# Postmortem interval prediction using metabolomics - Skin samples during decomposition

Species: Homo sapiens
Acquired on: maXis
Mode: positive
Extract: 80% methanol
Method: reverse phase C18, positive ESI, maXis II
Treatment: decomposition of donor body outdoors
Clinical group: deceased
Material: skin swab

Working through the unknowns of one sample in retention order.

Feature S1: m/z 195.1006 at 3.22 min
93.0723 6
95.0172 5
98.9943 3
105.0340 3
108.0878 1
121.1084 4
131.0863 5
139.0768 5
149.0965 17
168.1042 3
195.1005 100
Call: Ion formula probably C11H15O3+.
Possible structures for C11H14O3 [M+H]+ (probability): 0.10 C=C1CC2(C)C(=O)CCCC2OC1=O; 0.04 2-(2-oxo-1,4,5,6,7,7a-hexahydroinden-1-yl)acetic acid, O=C(O)CC1C(=O)C=C2CCCCC21; 0.86 other
Fragment ions: 195.1005: precursor; 149.0965: C10H13O+; 139.0768: C8H11O2+; 131.0863: C10H11+; 105.0340: C7H5O+

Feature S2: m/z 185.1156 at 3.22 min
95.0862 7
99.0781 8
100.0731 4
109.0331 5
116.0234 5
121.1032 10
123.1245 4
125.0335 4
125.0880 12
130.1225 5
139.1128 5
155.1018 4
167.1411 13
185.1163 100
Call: Ion formula probably C10H17O3+. A better scan would help confirm this.

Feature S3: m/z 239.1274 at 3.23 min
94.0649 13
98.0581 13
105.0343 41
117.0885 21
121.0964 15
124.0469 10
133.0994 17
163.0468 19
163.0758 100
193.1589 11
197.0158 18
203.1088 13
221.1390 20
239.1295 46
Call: Ion formula C13H19O4+; adduct and structure open. A better scan would help confirm this.

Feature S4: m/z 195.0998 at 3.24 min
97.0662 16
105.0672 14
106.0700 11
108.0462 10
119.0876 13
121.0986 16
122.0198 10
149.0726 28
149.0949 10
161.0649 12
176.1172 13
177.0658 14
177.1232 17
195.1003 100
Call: Ion formula probably C11H15O3+. A better scan would help confirm this.

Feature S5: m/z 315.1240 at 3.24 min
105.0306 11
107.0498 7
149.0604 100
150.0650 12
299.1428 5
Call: [M+H]+ of C18H18O5, probably Diethylene glycol dibenzoate, O=C(OCCOCCOC(=O)c1ccccc1)c1ccccc1.
Possible structures for C18H18O5 [M+H]+ (probability): 0.84 Diethylene glycol dibenzoate, O=C(OCCOCCOC(=O)c1ccccc1)c1ccccc1; 0.16 other
Fragment ions: 149.0604: C9H9O2+ (piece *CCOC(=O)c1ccccc1); 107.0498: C7H7O+ (piece *C(=O)c1ccccc1)

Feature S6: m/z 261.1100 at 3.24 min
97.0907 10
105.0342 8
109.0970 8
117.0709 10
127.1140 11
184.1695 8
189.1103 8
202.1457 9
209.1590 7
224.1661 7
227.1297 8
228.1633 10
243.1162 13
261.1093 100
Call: Ion formula C13H18NaO4+; adduct and structure open. Another ion of the same compound would help confirm this.

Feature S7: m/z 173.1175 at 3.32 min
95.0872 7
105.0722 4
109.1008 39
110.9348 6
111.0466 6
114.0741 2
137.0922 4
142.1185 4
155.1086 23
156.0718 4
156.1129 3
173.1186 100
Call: Likely formula C9H16O3 ([M+H]+, ion C9H17O3+).
Possible structures for C9H16O3 [M+H]+ (probability): 0.11 Hexacyclonate, O=C(O)CC1(CO)CCCCC1; 0.04 CC(O)C1OC2(C)CCCC1O2; 0.04 5-(hydroxymethyl)-3-methyl-3-propyloxolan-2-one, CCCC1(C)CC(CO)OC1=O; 0.81 other
Fragment ions: 173.1186: precursor; 155.1086: C9H15O2+; 109.1008: C8H13+; 95.0872: C7H11+

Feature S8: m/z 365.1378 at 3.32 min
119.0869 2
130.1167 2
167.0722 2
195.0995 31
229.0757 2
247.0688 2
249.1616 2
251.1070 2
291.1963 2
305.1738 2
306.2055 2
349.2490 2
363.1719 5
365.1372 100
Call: [M+Na]+ of C20H22O5; a weak lead is Di(propylene glycol) dibenzoate, CC(COCC(C)OC(=O)c1ccccc1)OC(=O)c1ccccc1 or something close to it. Another ion of the same compound would help confirm this.
Fragment ions: 365.1372: precursor; 167.0722: C9H11O3+; 119.0869: C9H11+

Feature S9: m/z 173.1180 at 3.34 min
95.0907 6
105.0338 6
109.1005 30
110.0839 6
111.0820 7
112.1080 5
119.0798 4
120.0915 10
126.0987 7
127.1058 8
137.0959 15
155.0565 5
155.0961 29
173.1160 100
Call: Ion formula probably C9H17O3+. A better scan would help confirm this.

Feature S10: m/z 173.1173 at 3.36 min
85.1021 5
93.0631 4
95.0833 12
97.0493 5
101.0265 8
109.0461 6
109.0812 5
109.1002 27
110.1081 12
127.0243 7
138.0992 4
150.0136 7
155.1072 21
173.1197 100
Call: Neutral losses: H2O to 155.1072. Low-mass fragments fit 85.1021 C6H13+.

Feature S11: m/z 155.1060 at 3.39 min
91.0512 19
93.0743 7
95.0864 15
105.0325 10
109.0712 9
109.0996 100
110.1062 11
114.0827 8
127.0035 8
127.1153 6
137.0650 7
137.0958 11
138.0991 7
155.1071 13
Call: Likely formula C9H14O2 ([M+H]+, ion C9H15O2+). A better scan would help confirm this.
Possible structures for C9H14O2 [M+H]+ (probability): 0.34 4-methyl-2-propan-2-yl-2,3-dihydropyran-6-one, CC1=CC(=O)OC(C(C)C)C1; 0.14 2-nonen-4-olide, CCCCCC1C=CC(=O)O1; 0.03 2-butan-2-yl-2,3-dihydropyran-6-one, CCC(C)C1CC=CC(=O)O1; 0.03 2-butyl-3-methyl-2H-furan-5-one, CCCCC1OC(=O)C=C1C; 0.03 2-(3-methylcyclohexen-1-yl)acetic acid, CC1C=C(CC(=O)O)CCC1; 0.43 other
Fragment ions: 155.1071: precursor; 137.0958: C9H13O+; 109.0996: C8H13+; 95.0864: C7H11+

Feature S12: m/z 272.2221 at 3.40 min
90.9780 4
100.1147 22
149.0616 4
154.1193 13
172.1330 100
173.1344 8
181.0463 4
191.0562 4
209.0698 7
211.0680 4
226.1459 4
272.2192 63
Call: Likely formula C15H29NO3 ([M+H]+, ion C15H30NO3+).
Fragment ions: 272.2192: precursor; 172.1330: C9H18NO2+

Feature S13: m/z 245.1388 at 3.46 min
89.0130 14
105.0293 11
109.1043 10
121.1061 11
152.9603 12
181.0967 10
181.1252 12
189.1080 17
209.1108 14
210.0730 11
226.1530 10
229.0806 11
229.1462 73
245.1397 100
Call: Ion formula probably C12H21O5+. A better scan would help confirm this. Much of the strong signal is not assigned to this ion.

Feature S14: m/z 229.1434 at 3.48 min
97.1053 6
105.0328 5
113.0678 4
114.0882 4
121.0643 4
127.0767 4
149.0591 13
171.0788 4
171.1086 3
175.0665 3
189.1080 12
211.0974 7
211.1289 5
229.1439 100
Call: Ion formula probably C12H21O4+. Another ion of the same compound would help confirm this.

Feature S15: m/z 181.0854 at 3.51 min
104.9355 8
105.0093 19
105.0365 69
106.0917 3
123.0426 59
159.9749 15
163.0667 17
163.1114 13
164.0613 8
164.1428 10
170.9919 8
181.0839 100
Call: Ion formula C10H13O3+; adduct and structure open. A better scan would help confirm this.
